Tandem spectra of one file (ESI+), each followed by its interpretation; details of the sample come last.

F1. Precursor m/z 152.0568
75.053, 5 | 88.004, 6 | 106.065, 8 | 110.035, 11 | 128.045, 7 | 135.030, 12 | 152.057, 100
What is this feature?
Ion formula C5H6N5O+; adduct and structure open. RT 549 s.

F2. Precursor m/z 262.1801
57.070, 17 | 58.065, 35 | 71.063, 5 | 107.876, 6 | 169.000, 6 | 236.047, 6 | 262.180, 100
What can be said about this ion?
Ion formula C16H24NO2+; adduct and structure open. RT 556 s.
Assigned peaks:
57.070 = C4H9+
58.065 = C3H8N+
262.180 = precursor
Candidates, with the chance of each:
0.27 Axomadol, COc1cccc(C2(O)CC(O)CCC2CN(C)C)c1 as [M+H-H2O]+
0.03 C#CCOc1ccccc1OCCCNC(C)(C)C as [M+H]+ (in silico)
0.70 other

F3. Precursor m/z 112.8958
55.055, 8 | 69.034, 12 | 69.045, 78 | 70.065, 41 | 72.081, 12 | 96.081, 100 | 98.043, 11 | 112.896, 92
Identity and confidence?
No formula scored well. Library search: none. RT 558 s.

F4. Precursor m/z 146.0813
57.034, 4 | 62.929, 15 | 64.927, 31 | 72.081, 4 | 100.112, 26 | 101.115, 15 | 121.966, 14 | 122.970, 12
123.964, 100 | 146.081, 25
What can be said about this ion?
Best ion formula, uncertain: C6H12NO3+. The call may need more than this one scan. Much of the strong signal is not assigned to this ion. RT 554 s.

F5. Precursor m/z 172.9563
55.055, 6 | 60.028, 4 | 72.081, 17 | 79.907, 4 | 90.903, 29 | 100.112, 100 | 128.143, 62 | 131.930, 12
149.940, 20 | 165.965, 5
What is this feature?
No formula scored well. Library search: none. RT 551 s.

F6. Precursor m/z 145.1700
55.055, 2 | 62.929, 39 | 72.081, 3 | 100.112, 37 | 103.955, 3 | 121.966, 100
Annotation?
C8H21N2+; most likely C8H20N2 as [M+H]+. No structure assigned. Much of the strong signal is not assigned to this ion. RT 546 s.

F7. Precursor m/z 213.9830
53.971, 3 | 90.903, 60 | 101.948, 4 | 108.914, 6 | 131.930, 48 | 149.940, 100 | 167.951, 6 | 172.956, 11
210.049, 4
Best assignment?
Reads as inorganic or metal-containing ion. RT 547 s.

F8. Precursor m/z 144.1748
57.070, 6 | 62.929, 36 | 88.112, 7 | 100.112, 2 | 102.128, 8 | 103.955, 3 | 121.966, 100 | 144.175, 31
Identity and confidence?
Best ion formula, uncertain: C9H22N+. Much of the strong signal is not assigned to this ion. RT 559 s.

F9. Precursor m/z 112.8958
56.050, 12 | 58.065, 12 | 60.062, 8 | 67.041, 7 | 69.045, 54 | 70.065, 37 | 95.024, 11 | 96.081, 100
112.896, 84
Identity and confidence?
No formula scored well. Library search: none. RT 551 s.

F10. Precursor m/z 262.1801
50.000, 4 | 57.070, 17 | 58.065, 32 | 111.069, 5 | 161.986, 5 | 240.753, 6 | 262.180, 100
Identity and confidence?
Ion formula C16H24NO2+; adduct and structure open. RT 544 s.
Assigned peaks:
57.070 = C4H9+
58.065 = C3H8N+
262.180 = precursor
Candidates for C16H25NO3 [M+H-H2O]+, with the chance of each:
0.27 Axomadol, COc1cccc(C2(O)CC(O)CCC2CN(C)C)c1
0.73 other

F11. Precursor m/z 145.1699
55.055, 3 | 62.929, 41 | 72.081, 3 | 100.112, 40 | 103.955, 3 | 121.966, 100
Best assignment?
C8H21N2+; most likely C8H20N2 as [M+H]+. No structure assigned. Much of the strong signal is not assigned to this ion. RT 543 s.

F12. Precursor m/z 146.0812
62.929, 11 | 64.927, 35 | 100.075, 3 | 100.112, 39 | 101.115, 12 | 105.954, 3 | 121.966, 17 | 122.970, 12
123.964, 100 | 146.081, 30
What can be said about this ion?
Best ion formula, uncertain: C6H12NO3+. The call may need more than this one scan. Much of the strong signal is not assigned to this ion. RT 543 s.

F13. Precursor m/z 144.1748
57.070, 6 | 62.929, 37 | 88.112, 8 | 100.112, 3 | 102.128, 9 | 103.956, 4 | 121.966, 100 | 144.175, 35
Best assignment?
Best ion formula, uncertain: C9H22N+. Much of the strong signal is not assigned to this ion. RT 545 s.

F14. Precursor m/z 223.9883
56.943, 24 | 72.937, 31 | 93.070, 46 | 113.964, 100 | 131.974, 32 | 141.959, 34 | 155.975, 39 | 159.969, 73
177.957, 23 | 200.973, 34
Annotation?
Reads as inorganic or metal-containing ion. RT 548 s.

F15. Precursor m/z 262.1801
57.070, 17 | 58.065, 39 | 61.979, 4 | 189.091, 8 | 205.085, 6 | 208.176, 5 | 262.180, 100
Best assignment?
Best ion formula, uncertain: C16H24NO2+. RT 548 s.
Assigned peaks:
57.070 = C4H9+
58.065 = C3H8N+
189.091 = C12H13O2+ loss of C4H11N
262.180 = precursor

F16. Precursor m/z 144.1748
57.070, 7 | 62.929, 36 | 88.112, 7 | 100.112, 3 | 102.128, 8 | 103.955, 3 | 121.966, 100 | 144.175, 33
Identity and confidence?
Best ion formula, uncertain: C9H22N+. Much of the strong signal is not assigned to this ion. RT 548 s.

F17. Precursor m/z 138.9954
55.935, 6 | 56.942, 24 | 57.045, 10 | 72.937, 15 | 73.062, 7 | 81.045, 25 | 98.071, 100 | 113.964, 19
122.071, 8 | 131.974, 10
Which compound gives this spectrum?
Reads as inorganic or metal-containing ion. This scan alone may not settle the call. RT 543 s.

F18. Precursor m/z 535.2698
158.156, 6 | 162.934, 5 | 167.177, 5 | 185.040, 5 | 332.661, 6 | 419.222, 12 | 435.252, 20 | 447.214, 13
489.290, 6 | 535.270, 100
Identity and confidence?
Best ion formula, uncertain: C32H39O7+. RT 543 s.
Assigned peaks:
419.222 = C27H31O4+
435.252 = C28H35O4+
447.214 = C28H31O5+ loss of C4H8O2
535.270 = precursor

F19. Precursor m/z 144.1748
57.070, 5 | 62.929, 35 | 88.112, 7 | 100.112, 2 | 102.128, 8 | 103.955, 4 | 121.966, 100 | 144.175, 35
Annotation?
Best ion formula, uncertain: C9H22N+. Much of the strong signal is not assigned to this ion. RT 556 s.

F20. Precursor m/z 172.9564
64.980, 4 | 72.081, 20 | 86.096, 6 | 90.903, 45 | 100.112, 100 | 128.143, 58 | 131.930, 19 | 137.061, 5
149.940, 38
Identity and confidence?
No formula scored well. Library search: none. RT 543 s.

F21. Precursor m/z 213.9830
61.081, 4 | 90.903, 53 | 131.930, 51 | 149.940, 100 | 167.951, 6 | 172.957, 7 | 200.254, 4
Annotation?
Reads as inorganic or metal-containing ion. RT 551 s.

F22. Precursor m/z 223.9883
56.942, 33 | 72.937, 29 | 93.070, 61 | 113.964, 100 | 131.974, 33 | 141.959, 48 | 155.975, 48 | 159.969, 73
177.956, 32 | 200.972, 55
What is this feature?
Reads as inorganic or metal-containing ion. RT 543 s.

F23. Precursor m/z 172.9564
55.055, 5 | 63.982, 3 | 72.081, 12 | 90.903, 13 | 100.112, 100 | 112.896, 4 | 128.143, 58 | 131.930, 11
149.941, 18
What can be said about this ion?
No formula scored well. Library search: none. RT 559 s.

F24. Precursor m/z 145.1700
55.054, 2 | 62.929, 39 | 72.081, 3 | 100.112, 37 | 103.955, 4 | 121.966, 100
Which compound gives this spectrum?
C8H21N2+; most likely C8H20N2 as [M+H]+. No structure assigned. Much of the strong signal is not assigned to this ion. RT 550 s.

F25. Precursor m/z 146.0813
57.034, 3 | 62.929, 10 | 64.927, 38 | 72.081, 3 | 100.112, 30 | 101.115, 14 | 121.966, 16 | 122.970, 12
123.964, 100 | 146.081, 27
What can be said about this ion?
Best ion formula, uncertain: C6H12NO3+. The call may need more than this one scan. Much of the strong signal is not assigned to this ion. RT 559 s.

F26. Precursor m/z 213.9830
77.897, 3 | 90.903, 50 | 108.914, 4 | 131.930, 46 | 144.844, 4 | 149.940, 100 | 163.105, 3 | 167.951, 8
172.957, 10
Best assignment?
Reads as inorganic or metal-containing ion. RT 544 s.

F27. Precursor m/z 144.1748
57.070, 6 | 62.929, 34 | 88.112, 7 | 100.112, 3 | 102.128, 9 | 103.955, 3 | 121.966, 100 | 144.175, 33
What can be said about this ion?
Best ion formula, uncertain: C9H22N+. Much of the strong signal is not assigned to this ion. RT 552 s.

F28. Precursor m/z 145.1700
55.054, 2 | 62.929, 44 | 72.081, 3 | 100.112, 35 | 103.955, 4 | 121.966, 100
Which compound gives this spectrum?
C8H21N2+; most likely C8H20N2 as [M+H]+. No structure assigned. Much of the strong signal is not assigned to this ion. RT 553 s.

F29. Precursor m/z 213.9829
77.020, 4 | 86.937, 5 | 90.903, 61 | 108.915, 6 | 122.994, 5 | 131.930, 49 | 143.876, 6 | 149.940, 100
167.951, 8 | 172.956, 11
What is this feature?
Reads as inorganic or metal-containing ion. RT 558 s.

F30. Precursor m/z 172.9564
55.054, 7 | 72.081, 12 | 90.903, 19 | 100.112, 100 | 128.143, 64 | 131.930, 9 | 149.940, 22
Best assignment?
No formula scored well. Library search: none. RT 555 s.

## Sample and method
Species: Mus musculus
MS platform: Q Exactive
Strain: C57BL/6J
Material: feces
Method: Q Exactive
Project: Hyperglycemic Gut Antibiotic Resilience
